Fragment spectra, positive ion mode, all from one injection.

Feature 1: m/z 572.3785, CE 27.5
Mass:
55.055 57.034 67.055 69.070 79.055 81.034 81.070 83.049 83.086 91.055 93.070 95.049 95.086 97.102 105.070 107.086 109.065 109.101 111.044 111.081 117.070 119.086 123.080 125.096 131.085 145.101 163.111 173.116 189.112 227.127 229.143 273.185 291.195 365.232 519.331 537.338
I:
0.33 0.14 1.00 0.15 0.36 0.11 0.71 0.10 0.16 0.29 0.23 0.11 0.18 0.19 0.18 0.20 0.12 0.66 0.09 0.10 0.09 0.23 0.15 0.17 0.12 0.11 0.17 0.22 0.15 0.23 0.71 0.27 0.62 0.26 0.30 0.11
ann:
[C4H7+] [C3H5O+] [C5H7+] [C5H9+] [C6H7+] [C5H5O+] [C6H9+] [C5H7O+] [C6H11+] [C7H7+] [C7H9+] [C6H7O+] [C7H11+] [C7H13+] [C8H9+] [C8H11+] [C7H9O+] [C8H13+] [C6H7O2+] [C7H11O+] [C9H9+] [C9H11+] [C8H11O+] [C8H13O+] [C10H11+] [C11H13+] [C11H15O+] - [C9H17O4+] [C12H19O4+] [C12H21O4+] [C18H25O2+] [C18H27O3+] [C21H33O5+] [C30H47O7+] -
Assignment: Best ion formula, uncertain: C30H54NO9+. The call may need more than this one scan. (p = 0.58).

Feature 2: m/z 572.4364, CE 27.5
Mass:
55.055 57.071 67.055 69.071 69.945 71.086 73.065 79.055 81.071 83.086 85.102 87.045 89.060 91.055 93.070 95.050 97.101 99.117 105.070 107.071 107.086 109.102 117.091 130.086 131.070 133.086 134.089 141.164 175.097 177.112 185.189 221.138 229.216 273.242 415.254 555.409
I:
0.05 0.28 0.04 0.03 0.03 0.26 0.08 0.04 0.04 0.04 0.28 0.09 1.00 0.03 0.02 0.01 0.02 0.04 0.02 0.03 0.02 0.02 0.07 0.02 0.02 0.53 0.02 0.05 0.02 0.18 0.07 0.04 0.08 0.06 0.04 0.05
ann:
[C4H7+] [C4H9+] - - - [C5H11+] [C4H9O+] - - - [C6H13+] [C4H7O2+] [C4H9O2+] - - - - - - - - - [C6H13O2+] - - [C6H13O3+] - [C10H21+] - [C8H17O4+] [C12H25O+] - [C14H29O2+] [C16H33O3+] - [C28H59O10+]
Assignment: Tentatively CCCCCCCCCCOCCOCCOCCOCCOCCOCCOCCOCCOCCO or a related isomer (C28H58O10, [M+NH4]+). Class: Organooxygen compounds. (p = 0.53).
Candidates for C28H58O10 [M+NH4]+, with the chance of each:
  CCCCCCCCCCOCCOCCOCCOCCOCCOCCOCCOCCOCCO (53%)
  CC(C)CCCCCCCOCCOCCOCCOCCOCCOCCOCCOCCOCCO (4%)
  something else (43%)

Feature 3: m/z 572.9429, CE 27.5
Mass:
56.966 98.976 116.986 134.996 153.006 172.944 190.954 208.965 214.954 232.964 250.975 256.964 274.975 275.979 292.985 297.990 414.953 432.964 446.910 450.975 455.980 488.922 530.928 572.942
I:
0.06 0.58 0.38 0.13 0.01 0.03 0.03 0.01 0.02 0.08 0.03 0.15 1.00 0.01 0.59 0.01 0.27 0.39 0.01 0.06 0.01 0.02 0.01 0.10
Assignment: Likely inorganic or metal-containing ion. (p = 0.80).

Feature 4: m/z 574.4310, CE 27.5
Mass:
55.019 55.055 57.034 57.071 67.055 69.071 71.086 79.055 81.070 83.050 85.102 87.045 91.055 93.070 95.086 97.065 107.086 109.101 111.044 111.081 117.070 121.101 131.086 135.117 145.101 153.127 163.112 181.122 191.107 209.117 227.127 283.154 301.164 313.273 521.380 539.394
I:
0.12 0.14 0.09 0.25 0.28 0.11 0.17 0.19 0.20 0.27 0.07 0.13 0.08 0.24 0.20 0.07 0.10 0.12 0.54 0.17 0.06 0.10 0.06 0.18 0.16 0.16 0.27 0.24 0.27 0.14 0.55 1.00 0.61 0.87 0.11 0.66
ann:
[C3H3O+] [C4H7+] [C3H5O+] [C4H9+] [C5H7+] [C5H9+] [C5H11+] [C6H7+] [C6H9+] [C5H7O+] [C6H13+] [C4H7O2+] [C7H7+] [C7H9+] [C7H11+] [C6H9O+] [C8H11+] [C8H13+] [C6H7O2+] [C7H11O+] [C9H9+] [C9H13+] [C10H11+] [C10H15+] [C11H13+] [C10H17O+] [C11H15O+] [C11H17O2+] [C12H15O2+] [C12H17O3+] [C12H19O4+] [C15H23O5+] [C15H25O6+] [C19H37O3+] - [C31H55O7+]
Assignment: Best ion formula, uncertain: C31H60NO8+.

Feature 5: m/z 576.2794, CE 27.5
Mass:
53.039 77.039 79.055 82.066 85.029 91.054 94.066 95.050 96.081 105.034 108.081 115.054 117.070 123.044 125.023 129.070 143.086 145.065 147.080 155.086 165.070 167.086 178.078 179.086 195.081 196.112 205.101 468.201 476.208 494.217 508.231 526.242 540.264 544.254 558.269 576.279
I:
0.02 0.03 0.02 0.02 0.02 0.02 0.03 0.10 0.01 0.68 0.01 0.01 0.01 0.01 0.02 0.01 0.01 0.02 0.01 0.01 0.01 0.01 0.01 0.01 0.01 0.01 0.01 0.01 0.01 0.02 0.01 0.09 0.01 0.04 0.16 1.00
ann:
- - - - - - [C6H8N+] [C6H7O+] - [C7H5O+] - - - - - - - - - - - - - - - - - - - - - [C29H36NO8+] - [C29H38NO9+] [C30H40NO9+] [C30H42NO10+ precursor]
Assignment: Ion C30H42NO10+, likely [M+H]+ of C30H41NO10; structure open. (p = 0.80).

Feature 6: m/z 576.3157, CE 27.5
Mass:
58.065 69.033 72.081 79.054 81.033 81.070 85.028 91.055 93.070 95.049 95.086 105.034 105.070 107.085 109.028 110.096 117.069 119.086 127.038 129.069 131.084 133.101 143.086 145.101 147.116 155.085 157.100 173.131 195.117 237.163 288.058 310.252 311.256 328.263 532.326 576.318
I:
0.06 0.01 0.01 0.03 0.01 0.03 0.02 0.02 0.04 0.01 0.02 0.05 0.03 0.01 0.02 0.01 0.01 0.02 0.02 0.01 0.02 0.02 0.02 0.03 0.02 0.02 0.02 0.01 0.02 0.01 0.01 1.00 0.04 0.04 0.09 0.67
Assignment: Tentative formulas, best first: C31H46NO9+ (score 0.70, explains 95%). Under C31H46NO9+: fragment formulas: 532.326 C30H46NO7+, 328.263 C22H34NO+, 310.252 C22H32N+, 105.034 C7H5O+, 93.070 C7H9+.

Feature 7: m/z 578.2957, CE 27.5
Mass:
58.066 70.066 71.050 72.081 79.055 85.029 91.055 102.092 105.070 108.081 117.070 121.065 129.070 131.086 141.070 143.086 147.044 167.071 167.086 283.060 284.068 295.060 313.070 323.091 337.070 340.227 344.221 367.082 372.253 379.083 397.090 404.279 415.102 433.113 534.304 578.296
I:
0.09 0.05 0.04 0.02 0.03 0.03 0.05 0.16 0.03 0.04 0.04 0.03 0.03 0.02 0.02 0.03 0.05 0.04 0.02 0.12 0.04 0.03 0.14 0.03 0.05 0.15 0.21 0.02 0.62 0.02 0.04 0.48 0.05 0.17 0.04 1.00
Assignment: Small ions: 167.071 C9H11O3+, 129.070 C10H9+, 117.070 C9H9+, 108.081 C7H10N+, 105.070 C8H9+, 102.092 C5H12NO+, 91.055 C7H7+, 71.050 C4H7O+, 70.066 C4H8N+. Tentative formulas, best first: C30H44NO10+ (score 0.45, explains 76%).

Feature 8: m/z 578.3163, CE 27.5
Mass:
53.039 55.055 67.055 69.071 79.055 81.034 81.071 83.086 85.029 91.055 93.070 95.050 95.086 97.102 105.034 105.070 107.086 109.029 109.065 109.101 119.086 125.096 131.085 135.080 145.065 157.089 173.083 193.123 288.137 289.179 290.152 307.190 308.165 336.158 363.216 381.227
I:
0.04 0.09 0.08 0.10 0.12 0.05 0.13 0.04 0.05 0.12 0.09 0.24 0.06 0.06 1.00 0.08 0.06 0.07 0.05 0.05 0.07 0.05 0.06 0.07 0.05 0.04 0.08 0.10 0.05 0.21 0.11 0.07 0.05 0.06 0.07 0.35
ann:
[C4H5+] [C4H7+] [C5H7+] [C5H9+] [C6H7+] [C5H5O+] [C6H9+] [C6H11+] [C4H5O2+] [C7H7+] [C7H9+] [C6H7O+] [C7H11+] [C7H13+] [C7H5O+] [C8H9+] [C8H11+] [C6H5O2+] [C7H9O+] [C8H13+] [C9H11+] [C8H13O+] [C10H11+] [C9H11O+] [C10H9O+] - - [C12H17O2+] - [C18H25O3+] [C17H22O4+•] [C18H27O4+] [C20H22NO2+] - - [C21H33O6+]
Assignment: Best ion formula, uncertain: C27H48NO12+. (p = 0.58).

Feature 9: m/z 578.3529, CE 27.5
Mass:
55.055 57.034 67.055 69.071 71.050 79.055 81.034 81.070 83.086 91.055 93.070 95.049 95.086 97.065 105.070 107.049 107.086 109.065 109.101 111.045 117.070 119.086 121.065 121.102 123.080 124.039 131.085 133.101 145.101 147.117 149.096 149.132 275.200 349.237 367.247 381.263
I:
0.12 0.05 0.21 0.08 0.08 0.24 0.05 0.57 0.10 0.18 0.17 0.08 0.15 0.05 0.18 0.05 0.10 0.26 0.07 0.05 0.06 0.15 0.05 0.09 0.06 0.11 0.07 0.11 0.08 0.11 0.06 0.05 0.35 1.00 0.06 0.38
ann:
[C4H7+] [C3H5O+] [C5H7+] [C5H9+] [C4H7O+] [C6H7+] [C5H5O+] [C6H9+] [C6H11+] [C7H7+] [C7H9+] [C6H7O+] [C7H11+] [C6H9O+] [C8H9+] [C7H7O+] [C8H11+] [C7H9O+] [C8H13+] [C6H7O2+] [C9H9+] [C9H11+] [C8H9O+] [C9H13+] [C8H11O+] - [C10H11+] [C10H13+] [C11H13+] [C11H15+] [C10H13O+] [C11H17+] [C18H27O2+] - [C21H35O5+] [C22H37O5+]
Assignment: Ion C28H52NO11+, likely [M+NH4]+ of C28H48O11; structure open. (p = 0.90).

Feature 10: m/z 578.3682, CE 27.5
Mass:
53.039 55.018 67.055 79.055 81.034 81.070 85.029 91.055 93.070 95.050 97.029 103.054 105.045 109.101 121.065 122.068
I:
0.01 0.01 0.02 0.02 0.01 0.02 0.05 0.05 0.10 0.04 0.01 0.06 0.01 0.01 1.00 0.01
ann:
- - - - - - [C4H5O2+] [C7H7+] [C7H9+] [C6H7O+] - [C8H7+] - - [C8H9O+] -
Assignment: Best ion formula, uncertain: C32H52NO8+. (p = 0.87).

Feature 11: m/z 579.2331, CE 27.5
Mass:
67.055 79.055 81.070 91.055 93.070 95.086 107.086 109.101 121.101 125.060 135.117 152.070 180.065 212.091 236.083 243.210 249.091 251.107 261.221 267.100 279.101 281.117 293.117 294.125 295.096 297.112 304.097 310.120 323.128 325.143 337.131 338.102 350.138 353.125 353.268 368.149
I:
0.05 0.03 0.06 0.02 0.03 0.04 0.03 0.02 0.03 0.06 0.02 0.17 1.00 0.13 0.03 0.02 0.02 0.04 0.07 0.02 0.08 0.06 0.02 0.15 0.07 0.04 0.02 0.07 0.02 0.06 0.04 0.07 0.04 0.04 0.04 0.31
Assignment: Small ions: 125.060 C7H9O2+, 81.070 C6H9+, 67.055 C5H7+. Tentative formulas, best first: C31H35N2O9+ (score 0.17, explains 97%).

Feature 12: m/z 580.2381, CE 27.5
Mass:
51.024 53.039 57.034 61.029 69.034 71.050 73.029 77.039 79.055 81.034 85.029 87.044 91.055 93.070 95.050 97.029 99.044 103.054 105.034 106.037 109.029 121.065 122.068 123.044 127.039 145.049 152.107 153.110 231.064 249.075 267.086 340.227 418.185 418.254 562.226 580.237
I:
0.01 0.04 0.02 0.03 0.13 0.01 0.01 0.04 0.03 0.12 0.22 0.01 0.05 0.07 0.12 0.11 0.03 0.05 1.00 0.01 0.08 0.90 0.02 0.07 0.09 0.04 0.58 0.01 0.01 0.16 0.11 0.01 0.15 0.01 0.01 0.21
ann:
- - - - [C4H5O+] - - - - [C5H5O+] [C4H5O2+] - [C7H7+] [C7H9+] [C6H7O+] [C5H5O2+] - [C8H7+] [C7H5O+] - [C6H5O2+] [C8H9O+] - [C7H7O2+] [C6H7O3+] [C6H9O4+] [C9H14NO+] - - [C13H13O5+] [C13H15O6+] - [C22H28NO7+] - - [C28H38NO12+ precursor]
Assignment: Best ion formula, uncertain: C28H38NO12+. (p = 0.84).

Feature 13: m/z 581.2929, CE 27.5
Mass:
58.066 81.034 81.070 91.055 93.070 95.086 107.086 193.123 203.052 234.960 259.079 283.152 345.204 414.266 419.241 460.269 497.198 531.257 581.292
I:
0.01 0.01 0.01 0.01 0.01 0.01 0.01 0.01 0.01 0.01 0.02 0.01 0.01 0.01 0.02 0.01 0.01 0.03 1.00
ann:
- [C5H5O+] [C6H9+] [C7H7+] [C7H9+] [C7H11+] [C8H11+] [C12H17O2+] [C6H12NaO6+] - [C9H16NaO7+] [C13H24NaO5+] [C19H30NaO4+] - [C22H36NaO6+] - [C22H34NaO11+] - [C28H46NaO11+ precursor]
Assignment: Best ion formula, uncertain: C28H46NaO11+. (p = 0.87).

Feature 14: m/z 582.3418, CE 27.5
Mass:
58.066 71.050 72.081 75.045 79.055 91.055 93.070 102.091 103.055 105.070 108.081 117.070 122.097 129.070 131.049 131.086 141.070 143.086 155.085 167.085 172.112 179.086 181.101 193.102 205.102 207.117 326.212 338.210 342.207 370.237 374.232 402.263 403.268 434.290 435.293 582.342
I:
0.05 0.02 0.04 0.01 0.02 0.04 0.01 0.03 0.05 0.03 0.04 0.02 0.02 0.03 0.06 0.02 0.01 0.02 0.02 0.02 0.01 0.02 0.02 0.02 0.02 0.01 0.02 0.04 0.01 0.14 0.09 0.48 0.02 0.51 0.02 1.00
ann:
[C3H8N+] [C4H7O+] [C4H10N+] - [C6H7+] [C7H7+] - [C5H12NO+] [C8H7+] [C8H9+] [C7H10N+] [C9H9+] - [C10H9+] [C9H7O+] - - - [C12H11+] [C13H11+] - - - - - - - [C22H28NO2+] - [C23H32NO3+] [C22H32NO4+] [C24H36NO4+] - [C25H40NO5+] - [C34H48NO7+ precursor]
Assignment: Ion C34H48NO7+, likely [M+H]+ of C34H47NO7; structure open. (p = 0.80).

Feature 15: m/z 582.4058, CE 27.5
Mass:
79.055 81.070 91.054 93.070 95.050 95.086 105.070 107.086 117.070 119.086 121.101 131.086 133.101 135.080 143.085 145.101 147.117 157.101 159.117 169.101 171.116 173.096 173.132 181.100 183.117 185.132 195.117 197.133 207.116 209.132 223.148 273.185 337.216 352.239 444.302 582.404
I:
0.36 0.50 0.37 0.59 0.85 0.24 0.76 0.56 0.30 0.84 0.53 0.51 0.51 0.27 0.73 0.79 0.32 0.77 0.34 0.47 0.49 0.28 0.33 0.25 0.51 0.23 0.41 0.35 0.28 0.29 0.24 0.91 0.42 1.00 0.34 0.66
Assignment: Small ions: 173.132 C13H17+, 169.101 C13H13+, 159.117 C12H15+, 157.101 C12H13+, 147.117 C11H15+, 145.101 C11H13+, 143.085 C11H11+, 133.101 C10H13+, 131.086 C10H11+, 121.101 C9H13+, 119.086 C9H11+, 117.070 C9H9+, 107.086 C8H11+, 105.070 C8H9+, 95.086 C7H11+, 95.050 C6H7O+, 93.070 C7H9+, 91.054 C7H7+, 81.070 C6H9+, 79.055 C6H7+. Possible markers: 91.054 (benzyl or tropylium).

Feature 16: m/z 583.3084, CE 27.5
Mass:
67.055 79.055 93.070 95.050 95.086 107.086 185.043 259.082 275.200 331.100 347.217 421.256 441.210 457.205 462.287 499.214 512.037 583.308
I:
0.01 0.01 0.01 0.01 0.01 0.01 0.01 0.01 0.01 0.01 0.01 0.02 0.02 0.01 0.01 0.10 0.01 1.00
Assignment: Neutral losses: C6H10O5 to 421.256. Small ions: 95.050 C6H7O+, 67.055 C5H7+.

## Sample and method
Species named by the depositors: Aconitum carmichaelii
Mass spectrometer: Q Exactive
Study: Reference metabolome of Aconitum carmichaelii, several tissues, redundant spectra removed
